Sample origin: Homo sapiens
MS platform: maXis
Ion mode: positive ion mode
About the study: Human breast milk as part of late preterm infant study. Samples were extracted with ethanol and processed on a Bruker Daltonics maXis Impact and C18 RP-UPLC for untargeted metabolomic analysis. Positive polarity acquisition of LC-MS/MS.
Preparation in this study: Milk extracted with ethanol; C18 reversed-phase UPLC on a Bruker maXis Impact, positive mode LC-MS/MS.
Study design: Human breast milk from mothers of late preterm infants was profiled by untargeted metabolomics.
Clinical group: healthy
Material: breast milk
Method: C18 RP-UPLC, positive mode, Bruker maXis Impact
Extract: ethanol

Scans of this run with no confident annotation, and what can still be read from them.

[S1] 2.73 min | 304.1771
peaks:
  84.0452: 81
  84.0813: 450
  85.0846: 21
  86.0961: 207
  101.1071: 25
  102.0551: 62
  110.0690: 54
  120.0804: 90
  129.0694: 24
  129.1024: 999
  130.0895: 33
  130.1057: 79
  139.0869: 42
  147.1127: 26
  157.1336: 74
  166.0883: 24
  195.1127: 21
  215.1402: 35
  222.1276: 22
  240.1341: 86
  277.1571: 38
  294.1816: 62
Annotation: Best ion formula, uncertain: C14H26NO6+. This spectrum alone may not be enough to confirm it. Much of the strong signal is not assigned to this ion.

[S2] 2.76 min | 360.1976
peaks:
  70.0659: 106  # C4H8N+
  86.0969: 53  # C5H12N+
  150.0584: 51  # C5H12NO2S+
  153.1032: 21
  183.1498: 55  # C10H19N2O+
  211.1448: 31
  247.1116: 999  # C10H19N2O3S+
  248.1151: 113
  249.1084: 37
  360.1970: 20  # C16H30N3O4S+ precursor
Annotation: Tentatively Ile-Pro-Met, CCC(C)C(N)C(=O)N1CCCC1C(=O)NC(CCSC)C(=O)O or a related isomer (C16H29N3O4S, [M+H]+).
Structure candidates for C16H29N3O4S [M+H]+, most likely first: Ile-Pro-Met, CCC(C)C(N)C(=O)N1CCCC1C(=O)NC(CCSC)C(=O)O: 0.24; Leu-Pro-Met, CSCCC(NC(=O)C1CCCN1C(=O)C(N)CC(C)C)C(=O)O: 0.08; other: 0.68

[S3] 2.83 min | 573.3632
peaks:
  86.0957: 156  # C5H12N+
  129.1033: 168
  130.0521: 279
  147.0765: 815  # C5H11N2O3+
  148.0791: 140
  170.0424: 86
  173.1299: 96
  183.1136: 78  # C9H15N2O2+
  197.1284: 234  # C10H17N2O2+
  199.1821: 357
  201.1235: 571  # C9H17N2O3+
  202.1256: 88
  214.1542: 68  # C10H20N3O2+
  225.1251: 108
  227.1749: 263  # C12H23N2O2+
  229.1183: 80
  230.1146: 182
  231.0961: 126
  242.1474: 105
  248.1248: 999
  249.1276: 201
  258.1065: 69  # C10H16N3O5+
  325.1105: 81  # C8H17N6O8+
  329.1835: 209  # C14H25N4O5+
  347.1895: 92
  357.1825: 117
  425.2338: 111  # C15H33N6O8+
  426.2480: 80
Annotation: Tentatively CCC(C)C(NC(=O)C(N)CC(C)C)C(=O)NC(C(=O)NC(C(=O)NC(CCC(N)=O)C(=O)O)C(C)O)C(C)C or a related isomer (C26H48N6O8, [M+H]+).
Structure candidates for C26H48N6O8 [M+H]+, most likely first: CCC(C)C(NC(=O)C(N)CC(C)C)C(=O)NC(C(=O)NC(C(=O)NC(CCC(N)=O)C(=O)O)C(C)O)C(C)C: 0.24; other: 0.76

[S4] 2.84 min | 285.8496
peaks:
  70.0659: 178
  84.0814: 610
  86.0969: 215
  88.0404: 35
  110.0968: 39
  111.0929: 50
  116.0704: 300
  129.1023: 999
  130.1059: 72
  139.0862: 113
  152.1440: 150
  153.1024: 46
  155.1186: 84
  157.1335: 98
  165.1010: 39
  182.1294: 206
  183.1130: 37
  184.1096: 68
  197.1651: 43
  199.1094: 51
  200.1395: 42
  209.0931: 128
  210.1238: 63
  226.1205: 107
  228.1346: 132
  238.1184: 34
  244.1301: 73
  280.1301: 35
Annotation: By mass alone: 84.0814 C5H10N+, 70.0659 C4H8N+. Commonly read as 84.0814 (lysine or pipecolate immonium), 70.0659 (proline immonium), though other structures fit. Formula: undetermined. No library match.

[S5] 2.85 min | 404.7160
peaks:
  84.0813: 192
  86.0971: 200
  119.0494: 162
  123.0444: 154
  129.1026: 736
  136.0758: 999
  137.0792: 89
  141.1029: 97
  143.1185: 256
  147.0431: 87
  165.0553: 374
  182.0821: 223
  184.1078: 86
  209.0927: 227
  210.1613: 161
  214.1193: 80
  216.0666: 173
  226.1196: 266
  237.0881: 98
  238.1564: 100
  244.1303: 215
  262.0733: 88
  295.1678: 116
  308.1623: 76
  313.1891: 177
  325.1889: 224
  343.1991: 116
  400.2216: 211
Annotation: By mass alone: 143.1185 C7H15N2O+, 141.1029 C7H13N2O+, 86.0971 C5H12N+, 84.0813 C5H10N+. Commonly read as 86.0971 (leucine or isoleucine immonium), 84.0813 (lysine or pipecolate immonium), though other structures fit. Formula: undetermined. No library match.

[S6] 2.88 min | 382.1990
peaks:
  84.0795: 47  # C5H10N+
  86.0975: 68  # C5H12N+
  91.0550: 48  # C7H7+
  110.0702: 23
  119.0501: 77  # C8H7O+
  120.0809: 80  # C8H10N+
  129.1024: 55
  130.0635: 25
  132.1012: 100  # C6H14NO2+
  136.0751: 999  # C8H10NO+
  137.0790: 69
  147.1183: 29
  156.0749: 39
  173.1298: 63
  175.0871: 20
  178.0866: 50  # C10H12NO2+
  188.0694: 25
  201.1233: 37
  219.1344: 119  # C9H19N2O4+
  223.1083: 101  # C11H15N2O3+
Annotation: C18H28N3O6+; most likely C18H27N3O6 as [M+H]+. No structure assigned. Likely class: Polypeptides.
Structure candidates for C18H27N3O6 [M+H]+, most likely first: Tyr-Ser-Leu, CC(C)CC(NC(=O)C(CO)NC(=O)C(N)Cc1ccc(O)cc1)C(=O)O: 0.30; Tyr-Ser-Ile, CCC(C)C(NC(=O)C(CO)NC(=O)C(N)Cc1ccc(O)cc1)C(=O)O: 0.03; other: 0.67

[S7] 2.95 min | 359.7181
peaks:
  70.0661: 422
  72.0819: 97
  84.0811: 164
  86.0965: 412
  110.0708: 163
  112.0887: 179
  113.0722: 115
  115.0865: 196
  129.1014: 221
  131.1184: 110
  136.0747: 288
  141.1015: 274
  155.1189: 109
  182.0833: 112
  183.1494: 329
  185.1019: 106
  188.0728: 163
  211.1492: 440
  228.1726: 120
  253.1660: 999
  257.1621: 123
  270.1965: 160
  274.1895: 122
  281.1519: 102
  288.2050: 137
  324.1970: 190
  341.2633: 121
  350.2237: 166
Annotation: By mass alone: 155.1189 C8H15N2O+, 115.0865 C5H11N2O+, 86.0965 C5H12N+, 84.0811 C5H10N+, 72.0819 C4H10N+, 70.0661 C4H8N+. Commonly read as 86.0965 (leucine or isoleucine immonium), 84.0811 (lysine or pipecolate immonium), 70.0661 (proline immonium), though other structures fit. Formula: undetermined. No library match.

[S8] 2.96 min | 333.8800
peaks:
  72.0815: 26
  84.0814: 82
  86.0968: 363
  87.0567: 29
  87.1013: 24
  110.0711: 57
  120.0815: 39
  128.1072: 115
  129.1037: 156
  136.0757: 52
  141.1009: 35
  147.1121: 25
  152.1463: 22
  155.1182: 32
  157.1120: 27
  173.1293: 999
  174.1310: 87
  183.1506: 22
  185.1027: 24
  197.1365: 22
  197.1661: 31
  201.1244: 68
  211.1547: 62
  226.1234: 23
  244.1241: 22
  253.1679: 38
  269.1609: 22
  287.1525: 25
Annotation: By mass alone: 86.0968 C5H12N+, 84.0814 C5H10N+. Commonly read as 86.0968 (leucine or isoleucine immonium), though other structures fit. Formula: undetermined. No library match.
